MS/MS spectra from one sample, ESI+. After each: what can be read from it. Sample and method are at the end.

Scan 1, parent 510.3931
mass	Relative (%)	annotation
104.1071	100	C5H14NO+
184.0734	13	C5H15NO4P+
510.3927	11	precursor
86.0965	10	C5H12N+
124.9999	5	C2H6O4P+
95.0856	5	C7H11+
81.0701	5	C6H9+
109.1013	4	C8H13+
Annotation: Likely formula C26H56NO6P ([M+H]+, ion C26H57NO6P+). Class: Glycerophospholipids. Eluted at 5.5 min.

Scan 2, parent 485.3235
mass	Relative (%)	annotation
485.3268	100	precursor
439.3212	53	C29H43O3+
95.0856	52	C7H11+
81.0702	45	C6H9+
95.0493	37	C6H7O+
109.1013	35	C8H13+
193.1225	35	C12H17O2+
121.1013	30
83.0858	29	C6H11+
153.0912	28	C9H13O2+
107.0856	28	C8H11+
69.0703	28	C5H9+
109.0649	26	C7H9O+
93.0700	23	C7H9+
133.1013	22
57.0704	21	C4H9+
111.0806	21	C7H11O+
135.1169	21	C10H15+
123.1170	21	C9H15+
97.1014	19	C7H13+
165.1276	19	C11H17O+
161.1328	18	C12H17+
71.0859	18	C5H11+
411.3262	18	C28H43O2+
97.0649	17	C6H9O+
67.0547	17	C5H7+
119.0856	15	C9H11+
137.1324	15	C10H17+
Annotation: Ion formula C30H45O5+; adduct and structure open. This scan alone may not settle the call. Eluted at 5.5 min.

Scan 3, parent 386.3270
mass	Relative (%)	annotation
103.0391	100	C4H7O3+
146.0813	27
351.2899	25	C22H39O3+
95.0856	24	C7H11+
81.0701	21	C6H9+
57.0340	21	C3H5O+
109.1013	16	C8H13+
93.0700	16	C7H9+
333.2789	16	C22H37O2+
97.1013	15	C7H13+
83.0858	15	C6H11+
57.0704	14	C4H9+
69.0703	12	C5H9+
121.1013	11
305.2835	10	C21H37O+
369.3020	9	C22H41O4+
71.0859	9	C5H11+
123.1169	8	C9H15+
135.1169	8	C10H15+
67.0547	8	C5H7+
111.1170	8	C8H15+
339.3457	8
107.0856	8	C8H11+
105.0700	7	C8H9+
60.0449	6
85.1013	6	C6H13+
323.2946	6	C21H39O2+
119.0856	6	C9H11+
Annotation: Best ion formula, uncertain: C22H44NO4+. This scan alone may not settle the call. Eluted at 5.6 min.

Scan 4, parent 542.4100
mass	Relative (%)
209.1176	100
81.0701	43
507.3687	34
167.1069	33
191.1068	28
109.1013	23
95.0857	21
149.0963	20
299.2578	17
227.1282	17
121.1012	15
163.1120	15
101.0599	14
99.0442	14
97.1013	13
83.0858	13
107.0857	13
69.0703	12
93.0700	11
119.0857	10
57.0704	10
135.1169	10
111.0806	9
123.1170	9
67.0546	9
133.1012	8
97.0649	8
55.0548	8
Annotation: Small ions: 163.1120 C11H15O+, 135.1169 C10H15+, 123.1170 C9H15+, 119.0857 C9H11+, 109.1013 C8H13+, 107.0857 C8H11+, 97.1013 C7H13+, 95.0857 C7H11+, 93.0700 C7H9+, 83.0858 C6H11+, 81.0701 C6H9+, 69.0703 C5H9+, 67.0546 C5H7+, 57.0704 C4H9+, 55.0548 C4H7+. Eluted at 5.6 min.

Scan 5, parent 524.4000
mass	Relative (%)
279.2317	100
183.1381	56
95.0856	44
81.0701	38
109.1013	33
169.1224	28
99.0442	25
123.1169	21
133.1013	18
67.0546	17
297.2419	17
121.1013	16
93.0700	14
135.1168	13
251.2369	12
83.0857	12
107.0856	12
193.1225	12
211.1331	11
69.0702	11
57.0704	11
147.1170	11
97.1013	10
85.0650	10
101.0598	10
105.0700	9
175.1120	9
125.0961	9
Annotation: Small ions: 147.1170 C11H15+, 135.1168 C10H15+, 123.1169 C9H15+, 109.1013 C8H13+, 107.0856 C8H11+, 105.0700 C8H9+, 97.1013 C7H13+, 95.0856 C7H11+, 93.0700 C7H9+, 85.0650 C5H9O+, 83.0857 C6H11+, 81.0701 C6H9+, 69.0702 C5H9+, 67.0546 C5H7+, 57.0704 C4H9+. Eluted at 5.6 min.

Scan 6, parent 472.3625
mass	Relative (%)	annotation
453.3369	100
95.0857	84	C7H11+
454.3398	72
125.0598	69	C7H9O2+
69.0703	64	C5H9+
81.0702	64	C6H9+
97.0650	59	C6H9O+
109.1014	55	C8H13+
97.1014	49	C7H13+
143.0704	47	C7H11O3+
83.0857	44	C6H11+
121.1013	40
57.0704	33	C4H9+
135.1170	32	C10H15+
123.1169	32	C9H15+
107.0856	31	C8H11+
93.0700	30	C7H9+
67.0547	27	C5H7+
71.0860	24	C5H11+
111.1169	24	C8H15+
383.3311	22
149.1327	21	C11H17+
133.1014	20
137.1325	20	C10H17+
119.0858	19	C9H11+
447.3476	18
327.2895	17	C20H39O3+
55.0548	17	C4H7+
Annotation: Best ion formula, uncertain: C26H50NO6+. Another ion of the same compound would help confirm this. Eluted at 5.6 min.

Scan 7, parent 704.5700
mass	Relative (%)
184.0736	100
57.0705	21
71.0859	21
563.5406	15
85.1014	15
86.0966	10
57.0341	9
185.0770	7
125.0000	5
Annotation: Small ions: 86.0966 C5H12N+, 85.1014 C6H13+, 71.0859 C5H11+, 57.0705 C4H9+, 57.0341 C3H5O+. Eluted at 5.6 min.

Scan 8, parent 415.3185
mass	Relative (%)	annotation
85.0286	100	C4H5O2+
155.1068	78	C9H15O2+
127.1119	75	C8H15O+
83.0858	57	C6H11+
95.0857	52	C7H11+
99.0442	50	C5H7O2+
415.3195	40	precursor
81.0701	37	C6H9+
109.1013	36	C8H13+
397.3095	34	C27H41O2+
69.0703	34	C5H9+
97.1013	32	C7H13+
379.3224	32
119.0856	27	C9H11+
121.1013	24
107.0856	23	C8H11+
71.0860	21	C5H11+
380.3249	21
57.0705	19	C4H9+
135.1168	19	C10H15+
123.1169	19	C9H15+
137.1326	19	C10H17+
133.1013	18
125.0962	18
111.1169	17	C8H15+
111.0806	16	C7H11O+
55.0548	15	C4H7+
67.0546	15	C5H7+
Annotation: Likely formula C27H42O3 ([M+H]+, ion C27H43O3+). Eluted at 5.6 min.

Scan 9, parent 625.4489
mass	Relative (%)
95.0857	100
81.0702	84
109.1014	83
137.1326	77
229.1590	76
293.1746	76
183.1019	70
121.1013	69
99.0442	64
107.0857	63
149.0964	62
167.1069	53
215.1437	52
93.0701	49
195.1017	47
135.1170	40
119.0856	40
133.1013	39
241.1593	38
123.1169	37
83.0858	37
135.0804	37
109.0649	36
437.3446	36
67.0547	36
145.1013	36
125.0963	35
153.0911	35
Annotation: Small ions: 149.0964 C10H13O+, 145.1013 C11H13+, 137.1326 C10H17+, 135.1170 C10H15+, 123.1169 C9H15+, 119.0856 C9H11+, 109.1014 C8H13+, 107.0857 C8H11+, 95.0857 C7H11+, 93.0701 C7H9+, 83.0858 C6H11+, 81.0702 C6H9+, 67.0547 C5H7+. Candidate ion formulas, none certain: C39H61O6+, score 0.18. Eluted at 5.6 min.

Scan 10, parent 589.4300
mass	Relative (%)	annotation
589.4304	100	precursor
95.0856	16	C7H11+
409.3468	15
57.0705	15	C4H9+
317.1731	15
89.0599	15	C4H9O2+
109.1014	14	C8H13+
81.0701	13	C6H9+
71.0860	12	C5H11+
121.1014	11
133.0861	11
83.0858	10	C6H11+
69.0703	10	C5H9+
427.3572	9
227.1281	8	C12H19O4+
107.0858	8	C8H11+
313.2740	8	C19H37O3+
97.1012	8	C7H13+
99.0443	7	C5H7O2+
125.0962	7
133.1013	7
93.0700	7	C7H9+
121.0649	7	C8H9O+
85.1013	7	C6H13+
109.0648	7	C7H9O+
67.0548	6	C5H7+
127.1118	6	C8H15O+
97.0650	6	C6H9O+
Annotation: Tentatively CCCCCCCCCCCCCCOCCOCCOCCOCCOCCOCCOCCOCCO or a related isomer (C30H62O9, [M+Na]+). Another ion of the same compound would help confirm this. Eluted at 5.7 min.

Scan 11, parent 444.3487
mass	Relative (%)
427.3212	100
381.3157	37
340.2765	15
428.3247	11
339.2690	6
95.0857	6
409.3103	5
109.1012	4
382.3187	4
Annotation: Mass differences fit NH3 to 427.3212. Candidate ion formulas, none certain: C28H46NO3+, score 0.77. Under C28H46NO3+: fragments: 427.3212 C28H43O3+, 409.3103 C28H41O2+, 381.3157 C27H41O+, 339.2690 C24H35O+, 109.1012 C8H13+, 95.0857 C7H11+. Eluted at 5.7 min.

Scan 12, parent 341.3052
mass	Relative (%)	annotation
300.2895	100
97.1014	60	C7H13+
83.0858	60	C6H11+
95.0857	52	C7H11+
69.0703	48	C5H9+
81.0701	41	C6H9+
57.0705	35	C4H9+
109.1013	32	C8H13+
111.1170	29	C8H15+
71.0860	23	C5H11+
123.1170	21	C9H15+
121.1013	18
67.0547	16	C5H7+
55.0548	16	C4H7+
135.1169	14	C10H15+
85.1014	13	C6H13+
282.2797	12
305.2840	11	C21H37O+
149.1329	11	C11H17+
107.0857	9	C8H11+
97.0649	9	C6H9O+
125.1326	9	C9H17+
301.2930	9
307.2636	9	C20H35O2+
137.1327	8	C10H17+
93.0702	8	C7H9+
71.0495	7	C4H7O+
287.2733	7	C21H35+
Annotation: Ion formula C21H41O3+; adduct and structure open. Eluted at 5.7 min.

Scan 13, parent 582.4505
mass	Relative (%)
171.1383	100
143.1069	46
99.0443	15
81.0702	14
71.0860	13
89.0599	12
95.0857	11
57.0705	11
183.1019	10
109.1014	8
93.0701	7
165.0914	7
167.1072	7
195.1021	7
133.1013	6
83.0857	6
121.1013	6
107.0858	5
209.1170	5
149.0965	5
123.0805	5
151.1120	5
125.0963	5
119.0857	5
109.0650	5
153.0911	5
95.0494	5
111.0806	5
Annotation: Candidate ion formulas, none certain: C37H60NO4+, score 0.72; C30H65NO7P+, score 0.11. Under C37H60NO4+: main product ions: 209.1170 C12H17O3+, 195.1021 C11H15O3+, 183.1019 C10H15O3+, 171.1383 C10H19O2+, 167.1072 C10H15O2+, 165.0914 C10H13O2+, 153.0911 C9H13O2+, 151.1120 C10H15O+, 149.0965 C10H13O+, 143.1069 C8H15O2+, 119.0857 C9H11+, 111.0806 C7H11O+, 109.1014 C8H13+, 109.0650 C7H9O+, 107.0858 C8H11+, 99.0443 C5H7O2+, 95.0857 C7H11+, 95.0494 C6H7O+, 93.0701 C7H9+, 83.0857 C6H11+, 81.0702 C6H9+, 71.0860 C5H11+, 57.0705 C4H9+. Eluted at 5.7 min.

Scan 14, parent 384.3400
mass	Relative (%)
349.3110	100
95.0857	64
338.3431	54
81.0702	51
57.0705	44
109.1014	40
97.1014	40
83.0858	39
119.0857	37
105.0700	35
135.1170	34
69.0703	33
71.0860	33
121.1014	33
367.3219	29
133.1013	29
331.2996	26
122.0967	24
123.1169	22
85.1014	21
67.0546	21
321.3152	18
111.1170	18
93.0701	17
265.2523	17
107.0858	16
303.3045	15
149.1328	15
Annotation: Small ions: 149.1328 C11H17+, 135.1170 C10H15+, 123.1169 C9H15+, 122.0967 C8H12N+, 119.0857 C9H11+, 111.1170 C8H15+, 109.1014 C8H13+, 107.0858 C8H11+, 105.0700 C8H9+, 97.1014 C7H13+, 95.0857 C7H11+, 93.0701 C7H9+, 85.1014 C6H13+, 83.0858 C6H11+, 81.0702 C6H9+, 71.0860 C5H11+, 69.0703 C5H9+, 67.0546 C5H7+, 57.0705 C4H9+. Eluted at 5.8 min.

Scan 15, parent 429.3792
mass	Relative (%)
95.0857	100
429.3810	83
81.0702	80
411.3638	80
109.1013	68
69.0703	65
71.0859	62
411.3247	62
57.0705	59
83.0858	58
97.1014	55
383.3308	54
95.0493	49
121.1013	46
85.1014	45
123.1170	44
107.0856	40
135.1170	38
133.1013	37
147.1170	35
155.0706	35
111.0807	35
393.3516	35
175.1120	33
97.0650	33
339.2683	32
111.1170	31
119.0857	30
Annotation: Small ions: 155.0706 C8H11O3+, 147.1170 C11H15+, 135.1170 C10H15+, 123.1170 C9H15+, 119.0857 C9H11+, 111.1170 C8H15+, 111.0807 C7H11O+, 109.1013 C8H13+, 107.0856 C8H11+, 97.1014 C7H13+, 97.0650 C6H9O+, 95.0857 C7H11+, 95.0493 C6H7O+, 85.1014 C6H13+, 83.0858 C6H11+, 81.0702 C6H9+, 71.0859 C5H11+, 69.0703 C5H9+, 57.0705 C4H9+. Eluted at 5.8 min.

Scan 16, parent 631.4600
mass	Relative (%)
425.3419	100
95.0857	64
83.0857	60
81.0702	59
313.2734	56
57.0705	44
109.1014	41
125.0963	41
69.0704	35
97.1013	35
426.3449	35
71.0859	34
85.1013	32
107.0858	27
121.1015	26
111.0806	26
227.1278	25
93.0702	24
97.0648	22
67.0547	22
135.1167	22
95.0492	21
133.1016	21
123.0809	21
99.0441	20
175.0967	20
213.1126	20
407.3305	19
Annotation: Small ions: 135.1167 C10H15+, 111.0806 C7H11O+, 109.1014 C8H13+, 107.0858 C8H11+, 97.1013 C7H13+, 95.0857 C7H11+, 93.0702 C7H9+, 85.1013 C6H13+, 83.0857 C6H11+, 81.0702 C6H9+, 71.0859 C5H11+, 69.0704 C5H9+, 67.0547 C5H7+, 57.0705 C4H9+. Candidate ion formulas, none certain: C38H63O7+, score 0.23. Eluted at 5.8 min.

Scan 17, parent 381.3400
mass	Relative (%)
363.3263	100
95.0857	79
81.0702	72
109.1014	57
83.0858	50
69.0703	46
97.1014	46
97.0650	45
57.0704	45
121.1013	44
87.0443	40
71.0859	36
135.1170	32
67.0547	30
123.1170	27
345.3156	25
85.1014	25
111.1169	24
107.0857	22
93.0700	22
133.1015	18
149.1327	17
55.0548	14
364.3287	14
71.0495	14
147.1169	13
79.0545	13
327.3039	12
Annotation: Small ions: 149.1327 C11H17+, 147.1169 C11H15+, 135.1170 C10H15+, 123.1170 C9H15+, 111.1169 C8H15+, 109.1014 C8H13+, 107.0857 C8H11+, 97.1014 C7H13+, 97.0650 C6H9O+, 95.0857 C7H11+, 93.0700 C7H9+, 87.0443 C4H7O2+, 85.1014 C6H13+, 83.0858 C6H11+, 81.0702 C6H9+, 79.0545 C6H7+, 71.0859 C5H11+, 71.0495 C4H7O+, 69.0703 C5H9+, 67.0547 C5H7+, 57.0704 C4H9+, 55.0548 C4H7+. Eluted at 5.9 min.

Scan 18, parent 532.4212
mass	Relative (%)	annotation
227.1281	100	C12H19O4+
497.3839	70	C29H53O6+
327.2891	49	C20H39O3+
245.1384	48	C12H21O5+
125.0962	46
403.2033	45
189.1122	41	C9H17O4+
97.1013	39	C7H13+
57.0705	30	C4H9+
95.0857	29	C7H11+
459.2660	28
347.1411	26
81.0701	25	C6H9+
71.0859	24	C5H11+
83.0857	22	C6H11+
109.1012	18	C8H13+
515.3268	17
107.0857	16	C8H11+
291.0780	14
67.0547	12	C5H7+
341.3058	12	C21H41O3+
97.0651	11	C6H9O+
85.1013	11	C6H13+
171.1019	10	C9H15O3+
111.0806	10	C7H11O+
123.1168	10	C9H15+
69.0703	10	C5H9+
55.0549	8	C4H7+
Annotation: Best ion formula, uncertain: C29H58NO7+. Eluted at 5.9 min.

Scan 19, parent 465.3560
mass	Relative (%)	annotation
209.1175	100	C12H17O3+
81.0701	38	C6H9+
465.3576	36	precursor
149.0963	35	C10H13O+
109.1013	32	C8H13+
95.0857	26	C7H11+
191.1068	24	C12H15O2+
125.0598	21	C7H9O2+
121.1013	21
163.1119	19	C11H15O+
107.0857	17	C8H11+
57.0704	16	C4H9+
93.0699	14	C7H9+
71.0859	13	C5H11+
69.0702	12	C5H9+
131.0856	12	C10H11+
135.1169	12	C10H15+
83.0858	11	C6H11+
145.1013	11	C11H13+
67.0547	11	C5H7+
101.0599	11	C5H9O2+
97.1013	10	C7H13+
119.0856	9	C9H11+
111.0807	8	C7H11O+
99.0441	8	C5H7O2+
447.4283	8
85.1014	8	C6H13+
167.1070	8	C10H15O2+
Annotation: Best ion formula, uncertain: C28H49O5+. Possibly formed in the source. Eluted at 5.9 min.

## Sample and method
Species: Homo sapiens
Mass spectrometer: Q Exactive
Clinical group: healthy
Material: vagina
Method: C18 positive ESI, Q Exactive
Extract: ethanol-water (9:1)
Title: Amerindians UrbanizationGradient
Tags: feces, urine, skin, urban
Repository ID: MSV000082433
